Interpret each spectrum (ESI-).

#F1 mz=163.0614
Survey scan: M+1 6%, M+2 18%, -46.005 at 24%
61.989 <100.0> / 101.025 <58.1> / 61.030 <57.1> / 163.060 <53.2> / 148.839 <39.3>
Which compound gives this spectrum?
The ion is C6H11O5-. Observed at 392 s. Collision energy 77.

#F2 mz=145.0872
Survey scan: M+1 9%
99.082 <100.0> <C6H11O- loss of CH2O2> / 145.087 <56.6> <C7H13O3- precursor> / 106.455 <9.3> / 41.202 <9.2>
Annotation?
The ion is C7H13O3-. A better scan would help confirm this. Observed at 106 s. Collision energy 77.

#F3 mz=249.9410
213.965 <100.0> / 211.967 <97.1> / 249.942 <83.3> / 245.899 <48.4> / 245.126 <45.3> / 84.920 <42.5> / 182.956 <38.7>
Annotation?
Reads as inorganic or metal-containing ion. Observed at 435 s. Collision energy 77.

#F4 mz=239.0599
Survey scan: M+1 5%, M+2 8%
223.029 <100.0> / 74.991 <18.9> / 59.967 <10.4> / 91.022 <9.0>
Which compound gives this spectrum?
Candidate ion formulas, none certain: C8H15O6S- (score 0.82, explains 89%). If right, neutral C8H16O6S, [M-H]-. If C8H15O6S-: peaks explained: 223.029 C7H11O6S-, 91.022 C3H7OS-, 74.991 C2H3OS-. Observed at 47 s. Collision energy 77.

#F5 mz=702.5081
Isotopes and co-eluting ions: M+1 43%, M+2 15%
267.233 <100.0> <C17H31O2-> / 255.233 <37.5> <C16H31O2-> / 78.959 <11.5> <O3P->
Identity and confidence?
C38H73NO8P-; most likely C38H74NO8P as [M-H]-. No structure assigned. Class: Glycerophospholipids. Observed at 246 s. Collision energy 77.

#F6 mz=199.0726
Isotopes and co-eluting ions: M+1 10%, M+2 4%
155.083 <100.0> <C7H11N2O2- loss of CO2> / 199.073 <87.2> <C8H11N2O4- precursor> / 82.030 <40.3> <C4H4NO-> / 99.056 <31.7> <C4H7N2O-> / 88.041 <29.1> <C3H6NO2-> / 127.052 <22.6> <C5H7N2O2- loss of C3H4O2> / 162.839 <15.6> / 163.841 <10.6> / 84.046 <10.0> <C4H6NO-> / 112.041 <7.6> <C5H6NO2- loss of C3H5NO2>
Identity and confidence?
[M-H]- of C8H12N2O4; probably 2-[[(2S)-5-oxopyrrolidine-2-carbonyl]amino]propanoic acid, CC(NC(=O)C1CCC(=O)N1)C(=O)O or a near isomer. Class: Carboxylic acids and derivatives. Observed at 436 s. Collision energy 77.
Chance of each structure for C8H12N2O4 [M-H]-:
  2-[[(2S)-5-oxopyrrolidine-2-carbonyl]amino]propanoic acid, CC(NC(=O)C1CCC(=O)N1)C(=O)O (72%)
  CC(NC1=NC(C(=O)O)CC1)C(=O)O (3%)
  something else (25%)

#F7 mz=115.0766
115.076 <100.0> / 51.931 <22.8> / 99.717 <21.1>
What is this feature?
The ion is C6H11O2-. A better scan would help confirm this. The spectrum may be mixed. Observed at 1163 s. Collision energy 77.

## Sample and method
Acquired on: Thermo Orbitrap Exploris 240
Run type: pooled QC
Run details: material: Bacterial cells
Project: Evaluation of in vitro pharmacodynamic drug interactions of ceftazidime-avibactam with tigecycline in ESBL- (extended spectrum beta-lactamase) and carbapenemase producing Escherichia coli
